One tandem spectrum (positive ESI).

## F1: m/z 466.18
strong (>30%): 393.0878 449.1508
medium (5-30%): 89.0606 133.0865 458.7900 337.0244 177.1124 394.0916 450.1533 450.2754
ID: Low-mass fragments fit 133.0865 C6H13O3+, 89.0606 C4H9O2+. Possible markers: 133.0865 (polyethylene glycol unit), 89.0606 (polyethylene glycol unit). No formula scored well. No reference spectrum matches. RT 1.9 min.

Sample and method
Source: Rhodospirillales_bacterium
MS platform: Q Exactive
Preparation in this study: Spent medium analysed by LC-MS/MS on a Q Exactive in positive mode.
Material: spent medium
Treatment: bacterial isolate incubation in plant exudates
Method: Q Exactive, positive mode, LC-MS/MS
Strain: URHD0017
Project: Avena isolates exudates uptake
Keywords: Avena, isolates, exudates, uptake
